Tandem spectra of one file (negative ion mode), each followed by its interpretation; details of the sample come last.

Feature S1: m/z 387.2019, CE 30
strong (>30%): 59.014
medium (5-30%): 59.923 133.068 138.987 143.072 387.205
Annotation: Best ion formula, uncertain: C19H31O8-. The spectrum may be mixed. Observed at 9.8 min.
Peak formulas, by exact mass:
59.014 = C2H3O2-
387.205 = precursor

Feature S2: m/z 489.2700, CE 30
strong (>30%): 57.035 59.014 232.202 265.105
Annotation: Best ion formula, uncertain: C24H41O10-. This scan alone may not settle the call. The spectrum may be mixed. Observed at 9.8 min.
Peak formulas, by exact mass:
57.035 = C3H5O-
59.014 = C2H3O2-

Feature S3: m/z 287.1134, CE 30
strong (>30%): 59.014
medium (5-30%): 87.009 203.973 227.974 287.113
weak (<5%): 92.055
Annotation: Best ion formula, uncertain: C13H19O7-. The spectrum may be mixed. Observed at 9.8 min.
Peak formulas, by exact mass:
59.014 = C2H3O2-
87.009 = C3H3O3-
287.113 = precursor

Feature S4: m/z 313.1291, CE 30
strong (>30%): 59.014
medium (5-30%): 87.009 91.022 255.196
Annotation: Best ion formula, uncertain: C15H21O7-. This scan alone may not settle the call. The spectrum may be mixed. Observed at 9.8 min.
Peak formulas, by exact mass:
59.014 = C2H3O2-
87.009 = C3H3O3-

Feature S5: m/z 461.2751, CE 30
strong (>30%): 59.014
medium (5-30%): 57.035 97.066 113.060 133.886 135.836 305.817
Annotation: Tentative formulas, best first: C23H41O9- (score 0.71, explains 54%). Assuming C23H41O9-: main product ions: 113.060 C6H9O2-, 97.066 C6H9O-, 59.014 C2H3O2-, 57.035 C3H5O-. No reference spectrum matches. The spectrum may be mixed. Observed at 9.8 min.

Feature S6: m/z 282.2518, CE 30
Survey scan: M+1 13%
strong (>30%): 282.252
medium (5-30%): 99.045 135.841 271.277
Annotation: Best ion formula, uncertain: C18H33O2-. The selected precursor is its M+1 isotope peak. Observed at 9.8 min.

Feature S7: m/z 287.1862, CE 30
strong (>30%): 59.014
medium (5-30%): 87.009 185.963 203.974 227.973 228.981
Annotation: Best ion formula, uncertain: C15H27O5-. This ion alone may not settle the call. The spectrum may be mixed. Observed at 9.8 min.
Peak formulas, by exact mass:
59.014 = C2H3O2-
87.009 = C3H3O3-

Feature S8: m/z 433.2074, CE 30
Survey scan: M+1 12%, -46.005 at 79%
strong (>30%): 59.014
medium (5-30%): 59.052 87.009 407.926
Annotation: Best ion formula, uncertain: C20H33O10-. Observed at 9.8 min.
Peak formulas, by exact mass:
59.014 = C2H3O2-
87.009 = C3H3O3-

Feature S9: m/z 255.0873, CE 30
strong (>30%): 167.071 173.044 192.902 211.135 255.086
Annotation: The ion is C12H15O6-. This scan alone may not settle the call. The spectrum may be mixed. Observed at 9.8 min.

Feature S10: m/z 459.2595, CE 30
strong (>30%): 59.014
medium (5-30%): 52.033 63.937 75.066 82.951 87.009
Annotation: Best ion formula, uncertain: C23H39O9-. This scan alone may not settle the call. The spectrum may be mixed. Observed at 9.8 min.
Peak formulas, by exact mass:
59.014 = C2H3O2-
87.009 = C3H3O3-

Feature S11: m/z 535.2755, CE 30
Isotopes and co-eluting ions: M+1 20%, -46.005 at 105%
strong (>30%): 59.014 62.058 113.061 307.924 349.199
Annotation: Best ion formula, uncertain: C25H43O12-. This ion alone may not settle the call. Observed at 9.8 min.
Peak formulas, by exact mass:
59.014 = C2H3O2-
113.061 = C6H9O2-

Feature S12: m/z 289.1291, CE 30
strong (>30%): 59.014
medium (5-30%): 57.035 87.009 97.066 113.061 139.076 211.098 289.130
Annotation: Best ion formula, uncertain: C13H21O7-. The spectrum may be mixed. Observed at 9.8 min.
Peak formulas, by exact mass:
57.035 = C3H5O-
59.014 = C2H3O2-
87.009 = C3H3O3-
97.066 = C6H9O-
113.061 = C6H9O2-
139.076 = C8H11O2-
211.098 = C11H15O4- (C2H6O3 lost)
289.130 = precursor

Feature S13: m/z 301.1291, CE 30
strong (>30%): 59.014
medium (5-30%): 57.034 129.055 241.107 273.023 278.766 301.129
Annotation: Best ion formula, uncertain: C14H21O7-. The spectrum may be mixed. Observed at 9.8 min.
Peak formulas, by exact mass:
57.034 = C3H5O-
59.014 = C2H3O2-
129.055 = C6H9O3-
241.107 = C12H17O5- (C2H4O2 lost)
301.129 = precursor

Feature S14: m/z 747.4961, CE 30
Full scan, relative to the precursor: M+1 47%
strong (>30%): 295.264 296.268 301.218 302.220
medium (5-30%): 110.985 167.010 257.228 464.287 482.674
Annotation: The ion is C43H72O8P-. Observed at 9.8 min.

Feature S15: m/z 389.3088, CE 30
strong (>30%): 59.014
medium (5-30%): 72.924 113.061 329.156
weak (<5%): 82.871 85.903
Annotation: Tentative formulas, best first: C22H45O3S- (score 0.26, explains 58%). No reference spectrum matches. The spectrum may be mixed. Observed at 9.8 min.

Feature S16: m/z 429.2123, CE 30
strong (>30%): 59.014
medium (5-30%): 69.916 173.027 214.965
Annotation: Best ion formula, uncertain: C21H33O9-. This scan alone may not settle the call. The spectrum may be mixed. Observed at 9.8 min.
Peak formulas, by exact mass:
59.014 = C2H3O2-

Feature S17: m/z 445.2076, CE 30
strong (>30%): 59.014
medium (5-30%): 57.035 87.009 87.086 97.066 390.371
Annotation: Best ion formula, uncertain: C21H33O10-. This scan alone may not settle the call. The spectrum may be mixed. Observed at 9.8 min.
Peak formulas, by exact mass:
57.035 = C3H5O-
59.014 = C2H3O2-
87.009 = C3H3O3-
97.066 = C6H9O-

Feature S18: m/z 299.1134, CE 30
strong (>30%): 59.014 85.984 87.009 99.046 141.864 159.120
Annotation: Best ion formula, uncertain: C14H19O7-. The spectrum may be mixed. Observed at 9.8 min.
Peak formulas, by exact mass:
59.014 = C2H3O2-
87.009 = C3H3O3-
99.046 = C5H7O2-

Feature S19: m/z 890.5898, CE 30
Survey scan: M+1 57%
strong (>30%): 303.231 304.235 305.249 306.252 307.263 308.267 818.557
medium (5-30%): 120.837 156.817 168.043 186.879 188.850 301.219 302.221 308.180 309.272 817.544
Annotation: Best ion formula, uncertain: C50H85NO10P-. Observed at 9.8 min.

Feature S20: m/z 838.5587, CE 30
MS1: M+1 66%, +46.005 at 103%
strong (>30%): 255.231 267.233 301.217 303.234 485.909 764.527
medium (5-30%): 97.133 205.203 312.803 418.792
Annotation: The ion is C46H81NO10P-. This scan alone may not settle the call. Observed at 9.8 min.

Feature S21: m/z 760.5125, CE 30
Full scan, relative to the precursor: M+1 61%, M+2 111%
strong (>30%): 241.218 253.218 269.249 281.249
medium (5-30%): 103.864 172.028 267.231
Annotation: Best ion formula, uncertain: C40H75NO10P-. Likely class: Glycerophospholipids. Observed at 9.8 min.
Peak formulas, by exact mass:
241.218 = C15H29O2-
253.218 = C16H29O2-
269.249 = C17H33O2-
281.249 = C18H33O2-

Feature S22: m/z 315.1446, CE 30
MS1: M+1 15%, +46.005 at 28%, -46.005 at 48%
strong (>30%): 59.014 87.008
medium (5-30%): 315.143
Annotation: Best ion formula, uncertain: C15H23O7-. Observed at 9.8 min.
Peak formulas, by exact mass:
59.014 = C2H3O2-
87.008 = C3H3O3-
315.143 = precursor

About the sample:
Organism or sample type: Caenorhabditis elegans
MS platform: Thermo Orbitrap ID-X Tribrid
Genotype: wild type
Material: whole worms (day 1 adults)
Method: negative mode lipidomics, C18
Time: day 1 adult
Medium: NGM plates with OP50, 51 mM NaCl
Sample metadata: sample source: C.Elegans tissue
Data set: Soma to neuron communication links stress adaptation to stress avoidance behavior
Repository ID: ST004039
